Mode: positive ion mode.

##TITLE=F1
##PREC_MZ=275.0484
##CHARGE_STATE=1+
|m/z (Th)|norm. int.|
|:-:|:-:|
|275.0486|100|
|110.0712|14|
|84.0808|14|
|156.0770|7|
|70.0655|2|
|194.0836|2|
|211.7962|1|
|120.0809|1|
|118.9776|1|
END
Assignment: Ion formula probably C13H11N2O3S+. Eluted at 1.3 min.

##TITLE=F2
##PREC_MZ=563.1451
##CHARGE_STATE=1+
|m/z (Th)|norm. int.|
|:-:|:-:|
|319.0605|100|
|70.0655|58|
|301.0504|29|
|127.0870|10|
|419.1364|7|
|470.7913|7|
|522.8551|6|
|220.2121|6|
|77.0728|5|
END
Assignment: Small ions: 127.0870 C6H11N2O+, 70.0655 C4H8N+. Ranked ion formulas (unconfirmed): C32H23N2O8+ (score 0.28, explains 74%). Eluted at 1.8 min.

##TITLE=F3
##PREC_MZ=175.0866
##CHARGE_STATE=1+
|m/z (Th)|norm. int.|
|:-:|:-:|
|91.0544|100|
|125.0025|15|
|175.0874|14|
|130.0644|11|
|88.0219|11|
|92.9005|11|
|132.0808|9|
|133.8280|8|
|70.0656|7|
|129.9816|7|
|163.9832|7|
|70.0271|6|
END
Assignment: Precursor loses CH3NO to 130.0644. Small ions: 132.0808 C9H10N+, 91.0544 C7H7+, 70.0656 C4H8N+. Ranked ion formulas (unconfirmed): C10H11N2O+ (score 0.49, explains 39%). Eluted at 1.8 min.

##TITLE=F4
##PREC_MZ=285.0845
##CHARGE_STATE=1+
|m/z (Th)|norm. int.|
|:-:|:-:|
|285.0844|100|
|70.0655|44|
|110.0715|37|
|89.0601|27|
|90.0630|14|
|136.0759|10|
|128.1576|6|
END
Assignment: [M+Na]+ of C13H14N2O4; a weak lead is O=C(O)CC1NC(=O)C(Cc2ccccc2)NC1=O or something close to it. Class: Carboxylic acids and derivatives. This ion alone may not settle the call. Eluted at 1.8 min.
Peak formulas, by exact mass: 285.0844 C13H14N2NaO4+ (precursor) | 136.0759 C8H10NO+ | 89.0601 C4H9O2+ | 70.0655 C4H8N+

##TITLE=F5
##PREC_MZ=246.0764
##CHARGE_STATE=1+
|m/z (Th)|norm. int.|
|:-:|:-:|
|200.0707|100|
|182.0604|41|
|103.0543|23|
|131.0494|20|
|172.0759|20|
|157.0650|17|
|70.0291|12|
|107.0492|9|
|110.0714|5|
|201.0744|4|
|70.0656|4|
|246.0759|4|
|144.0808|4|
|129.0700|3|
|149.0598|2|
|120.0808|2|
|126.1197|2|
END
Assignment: [M+H]+ of C13H11NO4; best candidate, uncertain: 2-(2,5-dioxopyrrol-1-yl)-3-phenylpropanoic acid, O=C(O)C(Cc1ccccc1)N1C(=O)C=CC1=O. Eluted at 1.0 min.
Possible structures for C13H11NO4 [M+H]+ (probability): 2-(2,5-dioxopyrrol-1-yl)-3-phenylpropanoic acid, O=C(O)C(Cc1ccccc1)N1C(=O)C=CC1=O (0.57) | something else (0.43)
Peak formulas, by exact mass: 246.0759 C13H12NO4+ (precursor) | 200.0707 C12H10NO2+ loss of CH2O2 | 182.0604 C12H8NO+ loss of CH2O2 + H2O | 172.0759 C11H10NO+ loss of C2H2O3 | 157.0650 C11H9O+ loss of C2H3NO3 | 131.0494 C9H7O+ | 107.0492 C7H7O+ | 103.0543 C8H7+ | 70.0291 C3H4NO+

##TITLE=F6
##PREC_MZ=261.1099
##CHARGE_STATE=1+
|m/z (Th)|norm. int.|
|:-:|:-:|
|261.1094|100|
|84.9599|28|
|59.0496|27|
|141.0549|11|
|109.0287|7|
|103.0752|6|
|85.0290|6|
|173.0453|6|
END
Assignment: Small ions: 141.0549 C7H9O3+, 109.0287 C6H5O2+, 103.0752 C5H11O2+, 85.0290 C4H5O2+, 59.0496 C3H7O+. Eluted at 4.7 min.

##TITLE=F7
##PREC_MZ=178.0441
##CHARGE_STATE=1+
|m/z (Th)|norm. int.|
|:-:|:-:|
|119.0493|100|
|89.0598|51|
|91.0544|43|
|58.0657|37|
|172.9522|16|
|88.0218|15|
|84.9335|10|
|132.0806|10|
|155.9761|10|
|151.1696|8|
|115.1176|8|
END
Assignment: Small ions: 91.0544 C7H7+. Eluted at 1.8 min.

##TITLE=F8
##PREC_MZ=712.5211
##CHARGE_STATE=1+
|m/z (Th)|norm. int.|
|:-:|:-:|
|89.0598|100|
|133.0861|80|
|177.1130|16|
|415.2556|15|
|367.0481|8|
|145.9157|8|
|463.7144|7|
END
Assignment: Likely formula C36H70O12 ([M+NH4]+, ion C36H74NO12+). Class: Fatty Acyls. Eluted at 6.6 min.
Possible structures for C36H70O12 [M+NH4]+ (probability): CCCCCCC(O)CC=CCCCCCCCC(=O)OCCOCCOCCOCCOCCOCCOCCOCCOCCO (in silico) (0.11) | CCCCCCC(CC=CCCCCCCCC(=O)O)OCCOCCOCCOCCOCCOCCOCCOCCOCCO (in silico) (0.03) | something else (0.86)
Peak formulas, by exact mass: 415.2556 C18H39O10+ | 177.1130 C8H17O4+ | 133.0861 C6H13O3+ | 89.0598 C4H9O2+

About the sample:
Species: Homo sapiens
Acquired on: Q Exactive
Study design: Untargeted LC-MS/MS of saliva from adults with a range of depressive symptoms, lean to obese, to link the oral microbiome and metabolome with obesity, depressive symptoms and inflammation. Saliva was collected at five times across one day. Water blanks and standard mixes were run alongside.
Time: 16:00 h
Extract: 80% methanol
Material: saliva
Project: SEED - Saliva Dataset
MassIVE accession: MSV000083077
